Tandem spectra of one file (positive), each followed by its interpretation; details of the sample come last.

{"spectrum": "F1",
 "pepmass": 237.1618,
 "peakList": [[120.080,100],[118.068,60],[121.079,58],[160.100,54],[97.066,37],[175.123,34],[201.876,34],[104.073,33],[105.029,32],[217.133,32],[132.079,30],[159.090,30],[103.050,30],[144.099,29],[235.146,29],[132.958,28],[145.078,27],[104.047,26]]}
[M+H]+ of C13H20N2O2; best candidate, uncertain: Levodropropizine, OCC(O)CN1CCN(c2ccccc2)CC1. Retention 124 s.

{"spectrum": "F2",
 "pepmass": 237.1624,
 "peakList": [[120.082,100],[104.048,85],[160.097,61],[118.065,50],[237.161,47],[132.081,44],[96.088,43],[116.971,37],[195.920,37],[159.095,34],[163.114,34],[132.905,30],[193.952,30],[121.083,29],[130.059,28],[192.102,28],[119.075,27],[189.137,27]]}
[M+H]+ of C13H20N2O2; a weak lead is Levodropropizine, OCC(O)CN1CCN(c2ccccc2)CC1 or something close to it. Some main peaks are unassigned, so the spectrum may be mixed. Retention 125 s.

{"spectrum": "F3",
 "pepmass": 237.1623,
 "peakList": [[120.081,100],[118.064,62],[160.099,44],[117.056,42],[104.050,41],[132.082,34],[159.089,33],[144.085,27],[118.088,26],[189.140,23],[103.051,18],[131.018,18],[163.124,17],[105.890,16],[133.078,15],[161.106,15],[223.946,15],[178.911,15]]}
[M+H]+ of C13H20N2O2; best candidate, uncertain: Levodropropizine, OCC(O)CN1CCN(c2ccccc2)CC1. Retention 141 s.
Structure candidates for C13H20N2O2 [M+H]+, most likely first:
- Levodropropizine, OCC(O)CN1CCN(c2ccccc2)CC1, p=0.61
- not listed, p=0.39
Peaks:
- 103.051 = C3H7N2O2+ (C10H14 lost)
- 104.050 = C7H6N+ (C6H15NO2 lost)
- 118.064 = C8H8N+ (C5H13NO2 lost)
- 118.088 = C5H12NO2+ (C8H9N lost)
- 120.081 = C8H10N+ (C5H11NO2 lost)
- 132.082 = C9H10N+ (C4H11NO2 lost)
- 159.089 = C10H11N2+ (C3H10O2 lost)
- 161.106 = C10H13N2+ (C3H8O2 lost)
- 163.124 = C10H15N2+ (C3H6O2 lost)
- 189.140 = C12H17N2+ (CH4O2 lost)

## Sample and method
Instrument: maXis
Run type: standard
Extract: methanol
Dose: 10 µM
Title: NIH Pharmacologically Active Library
